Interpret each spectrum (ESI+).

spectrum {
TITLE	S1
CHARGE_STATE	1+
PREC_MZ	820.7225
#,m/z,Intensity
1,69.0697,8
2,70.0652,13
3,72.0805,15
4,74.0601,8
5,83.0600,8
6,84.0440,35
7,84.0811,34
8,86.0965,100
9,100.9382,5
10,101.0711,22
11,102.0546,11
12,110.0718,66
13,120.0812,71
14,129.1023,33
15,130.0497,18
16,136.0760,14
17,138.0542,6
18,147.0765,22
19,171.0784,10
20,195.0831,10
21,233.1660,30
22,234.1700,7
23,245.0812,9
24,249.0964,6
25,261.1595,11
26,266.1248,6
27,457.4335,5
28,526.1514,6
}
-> Small ions: 147.0765 C5H11N2O3+, 136.0760 C8H10NO+, 130.0497 C5H8NO3+, 129.1023 C6H13N2O+, 120.0812 C8H10N+, 110.0718 C5H8N3+, 102.0546 C4H8NO2+, 101.0711 C4H9N2O+, 86.0965 C5H12N+, 84.0811 C5H10N+, 84.0440 C4H6NO+, 83.0600 C4H7N2+, 74.0601 C3H8NO+, 72.0805 C4H10N+, 70.0652 C4H8N+, 69.0697 C5H9+. Formula: undetermined. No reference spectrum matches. The spectrum may be mixed. Eluted at 7.6 min. Collision energy 32.

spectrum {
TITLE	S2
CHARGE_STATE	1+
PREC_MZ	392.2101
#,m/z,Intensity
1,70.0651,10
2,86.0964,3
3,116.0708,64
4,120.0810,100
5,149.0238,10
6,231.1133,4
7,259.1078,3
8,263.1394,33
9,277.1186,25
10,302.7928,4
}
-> Small ions: 120.0810 C8H10N+, 116.0708 C5H10NO2+, 70.0651 C4H8N+. Ranked ion formulas (unconfirmed): C20H31N3O3P+ 0.30; C21H31ClN3O2+ 0.09. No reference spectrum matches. The spectrum may be mixed. Eluted at 7.7 min. Collision energy 32.

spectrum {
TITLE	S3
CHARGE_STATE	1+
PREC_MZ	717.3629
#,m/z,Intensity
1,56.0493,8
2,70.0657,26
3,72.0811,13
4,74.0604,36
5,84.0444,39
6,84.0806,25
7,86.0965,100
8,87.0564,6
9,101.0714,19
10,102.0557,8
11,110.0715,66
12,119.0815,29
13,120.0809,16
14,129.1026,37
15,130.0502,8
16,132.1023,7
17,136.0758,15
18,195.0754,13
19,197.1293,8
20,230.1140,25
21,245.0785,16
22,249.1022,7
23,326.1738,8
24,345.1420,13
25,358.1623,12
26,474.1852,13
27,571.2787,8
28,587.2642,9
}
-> Small ions: 136.0758 C8H10NO+, 132.1023 C6H14NO2+, 130.0502 C5H8NO3+, 129.1026 C6H13N2O+, 120.0809 C8H10N+, 119.0815 C4H11N2O2+, 110.0715 C5H8N3+, 101.0714 C4H9N2O+, 86.0965 C5H12N+, 84.0806 C5H10N+, 84.0444 C4H6NO+, 74.0604 C3H8NO+, 72.0811 C4H10N+, 70.0657 C4H8N+, 56.0493 C3H6N+. Formula: undetermined. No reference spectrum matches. The spectrum may be mixed. Eluted at 7.6 min. Collision energy 32.

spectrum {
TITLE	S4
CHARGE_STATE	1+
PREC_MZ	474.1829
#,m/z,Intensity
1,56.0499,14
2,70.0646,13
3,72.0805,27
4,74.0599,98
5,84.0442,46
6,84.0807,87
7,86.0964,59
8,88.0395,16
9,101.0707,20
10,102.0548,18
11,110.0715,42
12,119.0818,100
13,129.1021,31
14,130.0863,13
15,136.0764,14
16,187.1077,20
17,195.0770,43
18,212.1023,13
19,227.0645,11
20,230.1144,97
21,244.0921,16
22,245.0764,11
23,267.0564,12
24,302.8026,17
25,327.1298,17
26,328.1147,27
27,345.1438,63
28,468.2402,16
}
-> Small ions: 130.0863 C6H12NO2+, 129.1021 C6H13N2O+, 119.0818 C4H11N2O2+, 110.0715 C5H8N3+, 102.0548 C4H8NO2+, 101.0707 C4H9N2O+, 88.0395 C3H6NO2+, 86.0964 C5H12N+, 84.0807 C5H10N+, 84.0442 C4H6NO+, 74.0599 C3H8NO+, 72.0805 C4H10N+, 70.0646 C4H8N+, 56.0499 C3H6N+. Ranked ion formulas (unconfirmed): C18H28N5O10+ 0.32. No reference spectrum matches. Eluted at 7.7 min. Collision energy 32.

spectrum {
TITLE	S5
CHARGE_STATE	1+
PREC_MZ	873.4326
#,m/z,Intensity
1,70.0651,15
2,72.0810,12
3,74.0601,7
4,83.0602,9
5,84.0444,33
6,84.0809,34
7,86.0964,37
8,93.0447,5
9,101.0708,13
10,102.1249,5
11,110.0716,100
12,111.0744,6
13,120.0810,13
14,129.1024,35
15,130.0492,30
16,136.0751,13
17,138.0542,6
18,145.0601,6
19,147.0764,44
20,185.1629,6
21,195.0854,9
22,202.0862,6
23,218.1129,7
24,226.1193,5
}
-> Small ions: 147.0764 C5H11N2O3+, 129.1024 C6H13N2O+, 120.0810 C8H10N+, 110.0716 C5H8N3+, 101.0708 C4H9N2O+, 86.0964 C5H12N+, 84.0809 C5H10N+, 84.0444 C4H6NO+, 83.0602 C4H7N2+, 74.0601 C3H8NO+, 72.0810 C4H10N+, 70.0651 C4H8N+. Formula: undetermined. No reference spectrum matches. The spectrum may be mixed. Eluted at 7.6 min. Collision energy 32.

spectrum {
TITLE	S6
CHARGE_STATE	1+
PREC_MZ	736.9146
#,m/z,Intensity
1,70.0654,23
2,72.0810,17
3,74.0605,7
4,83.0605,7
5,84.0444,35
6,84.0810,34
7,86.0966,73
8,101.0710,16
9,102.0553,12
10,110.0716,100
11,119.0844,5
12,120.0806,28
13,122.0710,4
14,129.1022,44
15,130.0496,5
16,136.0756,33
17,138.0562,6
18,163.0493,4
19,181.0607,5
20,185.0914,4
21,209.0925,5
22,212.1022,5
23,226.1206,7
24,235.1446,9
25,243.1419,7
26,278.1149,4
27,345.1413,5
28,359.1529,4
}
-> Small ions: 136.0756 C8H10NO+, 129.1022 C6H13N2O+, 120.0806 C8H10N+, 110.0716 C5H8N3+, 102.0553 C4H8NO2+, 101.0710 C4H9N2O+, 86.0966 C5H12N+, 84.0810 C5H10N+, 84.0444 C4H6NO+, 83.0605 C4H7N2+, 74.0605 C3H8NO+, 72.0810 C4H10N+, 70.0654 C4H8N+. Formula: undetermined. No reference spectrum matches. The spectrum may be mixed. Eluted at 7.6 min. Collision energy 32.

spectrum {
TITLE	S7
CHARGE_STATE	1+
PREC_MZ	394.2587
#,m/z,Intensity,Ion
1,70.0652,18,C4H8N+
2,81.0699,12,C6H9+
3,84.0807,8,C5H10N+
4,85.0634,6,
5,86.0965,28,C5H12N+
6,88.0398,7,C3H6NO2+
7,110.0718,19,
8,120.0013,6,
9,120.0820,10,
10,151.1002,18,C9H13NO+•
11,187.1087,23,
12,222.0533,6,C11H10O5+•
13,251.1513,11,C14H21NO3+•
14,278.1762,36,C16H24NO3+ (C6H12O2 lost)
15,376.2221,13,
16,376.7226,7,
17,385.2287,10,
18,394.2610,100,precursor
}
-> The ion is C22H36NO5+. This scan alone may not settle the call. Eluted at 7.7 min. Collision energy 32.

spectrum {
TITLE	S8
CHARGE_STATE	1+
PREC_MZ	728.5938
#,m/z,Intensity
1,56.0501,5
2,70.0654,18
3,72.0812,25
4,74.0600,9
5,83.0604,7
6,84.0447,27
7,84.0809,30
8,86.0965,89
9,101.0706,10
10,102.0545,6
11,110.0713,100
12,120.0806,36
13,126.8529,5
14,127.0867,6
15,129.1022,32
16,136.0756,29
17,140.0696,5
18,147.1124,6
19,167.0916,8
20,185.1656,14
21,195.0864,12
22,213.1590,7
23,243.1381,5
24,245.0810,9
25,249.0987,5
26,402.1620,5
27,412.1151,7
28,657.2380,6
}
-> Small ions: 167.0916 C6H15O5+, 147.1124 C6H15N2O2+, 136.0756 C8H10NO+, 129.1022 C6H13N2O+, 127.0867 C6H11N2O+, 120.0806 C8H10N+, 110.0713 C5H8N3+, 102.0545 C4H8NO2+, 101.0706 C4H9N2O+, 86.0965 C5H12N+, 84.0809 C5H10N+, 84.0447 C4H6NO+, 83.0604 C4H7N2+, 74.0600 C3H8NO+, 72.0812 C4H10N+, 70.0654 C4H8N+, 56.0501 C3H6N+. Ranked ion formulas (unconfirmed): C44H78N3O5+ 0.19. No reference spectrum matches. The spectrum may be mixed. Eluted at 7.7 min. Collision energy 32.

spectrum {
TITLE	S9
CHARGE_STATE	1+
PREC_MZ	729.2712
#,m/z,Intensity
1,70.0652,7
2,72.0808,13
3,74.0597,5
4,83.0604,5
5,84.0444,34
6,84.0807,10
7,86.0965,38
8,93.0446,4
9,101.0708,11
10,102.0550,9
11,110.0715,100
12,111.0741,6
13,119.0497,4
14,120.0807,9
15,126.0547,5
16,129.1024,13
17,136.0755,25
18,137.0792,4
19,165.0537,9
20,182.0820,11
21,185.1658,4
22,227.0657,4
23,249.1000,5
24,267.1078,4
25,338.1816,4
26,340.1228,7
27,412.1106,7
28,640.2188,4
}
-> Small ions: 136.0755 C8H10NO+, 129.1024 C6H13N2O+, 126.0547 C6H8NO2+, 120.0807 C8H10N+, 110.0715 C5H8N3+, 102.0550 C4H8NO2+, 101.0708 C4H9N2O+, 86.0965 C5H12N+, 84.0807 C5H10N+, 84.0444 C4H6NO+, 83.0604 C4H7N2+, 72.0808 C4H10N+, 70.0652 C4H8N+. Formula: undetermined. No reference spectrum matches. The spectrum may be mixed. Eluted at 7.6 min. Collision energy 32.

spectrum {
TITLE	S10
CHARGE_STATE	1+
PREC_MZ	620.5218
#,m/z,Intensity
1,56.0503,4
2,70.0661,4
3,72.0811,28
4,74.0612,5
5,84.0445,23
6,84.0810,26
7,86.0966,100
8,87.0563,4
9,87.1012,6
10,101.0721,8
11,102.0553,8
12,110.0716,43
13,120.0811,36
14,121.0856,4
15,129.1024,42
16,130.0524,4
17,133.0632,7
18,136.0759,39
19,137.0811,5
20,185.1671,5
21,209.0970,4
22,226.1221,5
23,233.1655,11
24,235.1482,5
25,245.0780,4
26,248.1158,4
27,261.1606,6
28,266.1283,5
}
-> Small ions: 136.0759 C8H10NO+, 129.1024 C6H13N2O+, 120.0811 C8H10N+, 110.0716 C5H8N3+, 102.0553 C4H8NO2+, 86.0966 C5H12N+, 84.0810 C5H10N+, 84.0445 C4H6NO+, 72.0811 C4H10N+. Formula: undetermined. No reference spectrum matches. The spectrum may be mixed. Eluted at 7.6 min. Collision energy 32.

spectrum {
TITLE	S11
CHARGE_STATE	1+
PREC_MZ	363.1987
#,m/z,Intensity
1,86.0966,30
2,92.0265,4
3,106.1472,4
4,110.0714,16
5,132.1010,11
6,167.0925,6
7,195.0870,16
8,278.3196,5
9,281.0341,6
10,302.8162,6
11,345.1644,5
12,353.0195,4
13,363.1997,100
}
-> Small ions: 110.0714 C5H8N3+, 86.0966 C5H12N+. Ranked ion formulas (unconfirmed): C13H27N6O6+ 0.41. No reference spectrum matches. The spectrum may be mixed. Eluted at 7.6 min. Collision energy 32.

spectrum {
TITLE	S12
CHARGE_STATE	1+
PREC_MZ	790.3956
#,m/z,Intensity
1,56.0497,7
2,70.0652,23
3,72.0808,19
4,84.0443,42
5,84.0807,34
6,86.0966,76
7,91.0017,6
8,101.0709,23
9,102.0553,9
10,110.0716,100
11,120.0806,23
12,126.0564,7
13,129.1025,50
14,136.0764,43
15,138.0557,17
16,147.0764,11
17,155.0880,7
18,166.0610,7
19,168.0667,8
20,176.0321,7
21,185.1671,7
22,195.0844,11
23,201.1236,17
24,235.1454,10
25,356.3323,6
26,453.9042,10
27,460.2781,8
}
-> Small ions: 147.0764 C5H11N2O3+, 138.0557 C7H8NO2+, 136.0764 C8H10NO+, 129.1025 C6H13N2O+, 120.0806 C8H10N+, 110.0716 C5H8N3+, 102.0553 C4H8NO2+, 101.0709 C4H9N2O+, 86.0966 C5H12N+, 84.0807 C5H10N+, 84.0443 C4H6NO+, 72.0808 C4H10N+, 70.0652 C4H8N+, 56.0497 C3H6N+. Formula: undetermined. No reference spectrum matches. The spectrum may be mixed. Eluted at 7.6 min. Collision energy 32.

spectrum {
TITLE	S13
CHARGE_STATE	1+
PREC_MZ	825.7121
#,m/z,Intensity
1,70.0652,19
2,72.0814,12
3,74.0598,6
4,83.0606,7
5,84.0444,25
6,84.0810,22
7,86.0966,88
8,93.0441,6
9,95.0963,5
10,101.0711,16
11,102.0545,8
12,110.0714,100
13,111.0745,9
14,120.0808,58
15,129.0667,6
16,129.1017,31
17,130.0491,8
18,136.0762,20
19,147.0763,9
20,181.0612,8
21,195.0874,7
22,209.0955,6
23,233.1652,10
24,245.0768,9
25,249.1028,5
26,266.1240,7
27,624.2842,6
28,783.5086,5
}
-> Small ions: 147.0763 C5H11N2O3+, 136.0762 C8H10NO+, 120.0808 C8H10N+, 110.0714 C5H8N3+, 102.0545 C4H8NO2+, 101.0711 C4H9N2O+, 86.0966 C5H12N+, 84.0810 C5H10N+, 84.0444 C4H6NO+, 83.0606 C4H7N2+, 74.0598 C3H8NO+, 72.0814 C4H10N+, 70.0652 C4H8N+. Formula: undetermined. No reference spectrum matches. The spectrum may be mixed. Eluted at 7.7 min. Collision energy 32.

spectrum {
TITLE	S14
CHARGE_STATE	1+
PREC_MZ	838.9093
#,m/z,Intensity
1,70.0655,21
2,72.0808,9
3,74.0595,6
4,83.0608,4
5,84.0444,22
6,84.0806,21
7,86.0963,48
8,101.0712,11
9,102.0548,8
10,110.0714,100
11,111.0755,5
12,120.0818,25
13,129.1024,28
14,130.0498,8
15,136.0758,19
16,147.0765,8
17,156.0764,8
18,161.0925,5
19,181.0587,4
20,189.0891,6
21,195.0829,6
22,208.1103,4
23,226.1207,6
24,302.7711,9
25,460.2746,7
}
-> Small ions: 156.0764 C6H10N3O2+, 147.0765 C5H11N2O3+, 136.0758 C8H10NO+, 130.0498 C5H8NO3+, 129.1024 C6H13N2O+, 110.0714 C5H8N3+, 102.0548 C4H8NO2+, 101.0712 C4H9N2O+, 86.0963 C5H12N+, 84.0806 C5H10N+, 84.0444 C4H6NO+, 72.0808 C4H10N+, 70.0655 C4H8N+. Formula: undetermined. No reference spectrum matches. The spectrum may be mixed. Eluted at 7.7 min. Collision energy 32.

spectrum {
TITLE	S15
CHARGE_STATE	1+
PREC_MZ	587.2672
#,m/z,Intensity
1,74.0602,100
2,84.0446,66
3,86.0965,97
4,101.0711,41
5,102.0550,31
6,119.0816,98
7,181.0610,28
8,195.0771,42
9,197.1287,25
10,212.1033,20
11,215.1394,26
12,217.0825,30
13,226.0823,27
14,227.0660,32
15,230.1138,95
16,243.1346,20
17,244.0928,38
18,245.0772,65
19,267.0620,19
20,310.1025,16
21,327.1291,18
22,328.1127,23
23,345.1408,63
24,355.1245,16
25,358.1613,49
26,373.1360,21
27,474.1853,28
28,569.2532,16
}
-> Small ions: 119.0816 C4H11N2O2+, 102.0550 C4H8NO2+, 101.0711 C4H9N2O+, 86.0965 C5H12N+, 84.0446 C4H6NO+, 74.0602 C3H8NO+. Ranked ion formulas (unconfirmed): C24H39N6O11+ 0.14. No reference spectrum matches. Eluted at 7.6 min. Collision energy 32.

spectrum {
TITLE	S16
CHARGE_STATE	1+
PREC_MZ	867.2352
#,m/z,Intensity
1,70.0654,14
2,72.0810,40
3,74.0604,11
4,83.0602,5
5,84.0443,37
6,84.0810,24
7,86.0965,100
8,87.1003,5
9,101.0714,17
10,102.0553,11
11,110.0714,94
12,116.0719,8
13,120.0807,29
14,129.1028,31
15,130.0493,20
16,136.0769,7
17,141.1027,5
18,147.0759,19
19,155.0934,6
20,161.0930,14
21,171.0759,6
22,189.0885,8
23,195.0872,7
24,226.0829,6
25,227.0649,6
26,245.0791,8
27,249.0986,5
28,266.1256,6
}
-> Small ions: 171.0759 C7H11N2O3+, 141.1027 C7H13N2O+, 129.1028 C6H13N2O+, 120.0807 C8H10N+, 110.0714 C5H8N3+, 102.0553 C4H8NO2+, 101.0714 C4H9N2O+, 86.0965 C5H12N+, 84.0810 C5H10N+, 84.0443 C4H6NO+, 74.0604 C3H8NO+, 72.0810 C4H10N+, 70.0654 C4H8N+. Formula: undetermined. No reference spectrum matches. Eluted at 7.6 min. Collision energy 32.

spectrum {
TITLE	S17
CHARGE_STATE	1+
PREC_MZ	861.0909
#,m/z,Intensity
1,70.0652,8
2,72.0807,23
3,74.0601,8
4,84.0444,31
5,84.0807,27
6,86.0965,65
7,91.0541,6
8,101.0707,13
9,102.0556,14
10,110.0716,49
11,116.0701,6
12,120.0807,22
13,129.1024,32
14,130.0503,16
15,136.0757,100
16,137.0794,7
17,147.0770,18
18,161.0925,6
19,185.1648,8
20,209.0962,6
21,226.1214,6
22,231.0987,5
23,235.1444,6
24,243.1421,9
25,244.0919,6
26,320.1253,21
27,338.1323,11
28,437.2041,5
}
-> Small ions: 161.0925 C6H13N2O3+, 147.0770 C5H11N2O3+, 136.0757 C8H10NO+, 130.0503 C5H8NO3+, 129.1024 C6H13N2O+, 120.0807 C8H10N+, 116.0701 C5H10NO2+, 110.0716 C5H8N3+, 102.0556 C4H8NO2+, 101.0707 C4H9N2O+, 91.0541 C7H7+, 86.0965 C5H12N+, 84.0807 C5H10N+, 84.0444 C4H6NO+, 74.0601 C3H8NO+, 72.0807 C4H10N+, 70.0652 C4H8N+. Formula: undetermined. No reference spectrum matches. Eluted at 7.6 min. Collision energy 32.

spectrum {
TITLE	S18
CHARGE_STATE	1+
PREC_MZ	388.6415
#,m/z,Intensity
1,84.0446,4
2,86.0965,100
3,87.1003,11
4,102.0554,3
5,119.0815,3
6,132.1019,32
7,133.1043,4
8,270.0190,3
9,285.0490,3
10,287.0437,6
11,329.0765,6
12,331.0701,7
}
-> Small ions: 132.1019 C6H14NO2+, 86.0965 C5H12N+. Formula: undetermined. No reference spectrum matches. Eluted at 7.6 min. Collision energy 32.

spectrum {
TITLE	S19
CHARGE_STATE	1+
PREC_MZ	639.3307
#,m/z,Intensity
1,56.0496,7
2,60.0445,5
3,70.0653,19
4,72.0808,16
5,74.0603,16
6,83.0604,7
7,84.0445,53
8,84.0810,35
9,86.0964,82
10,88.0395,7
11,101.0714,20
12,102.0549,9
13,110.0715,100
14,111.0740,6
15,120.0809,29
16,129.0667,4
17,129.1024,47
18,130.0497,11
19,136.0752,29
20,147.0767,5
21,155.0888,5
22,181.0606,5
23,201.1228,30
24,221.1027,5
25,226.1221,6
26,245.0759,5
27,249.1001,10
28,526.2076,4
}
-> Small ions: 147.0767 C5H11N2O3+, 130.0497 C5H8NO3+, 129.1024 C6H13N2O+, 120.0809 C8H10N+, 110.0715 C5H8N3+, 102.0549 C4H8NO2+, 101.0714 C4H9N2O+, 88.0395 C3H6NO2+, 86.0964 C5H12N+, 84.0810 C5H10N+, 84.0445 C4H6NO+, 83.0604 C4H7N2+, 74.0603 C3H8NO+, 72.0808 C4H10N+, 70.0653 C4H8N+, 60.0445 C2H6NO+, 56.0496 C3H6N+. Formula: undetermined. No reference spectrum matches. The spectrum may be mixed. Eluted at 7.6 min. Collision energy 32.

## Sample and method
Sample origin: Homo sapiens
Instrument: Thermo Q Exactive HF-X Orbitrap
Clinical group: low semen quality
Material: seminal plasma
Birth outcome: Live birth
This injection: seminal quality: LSQ
Title: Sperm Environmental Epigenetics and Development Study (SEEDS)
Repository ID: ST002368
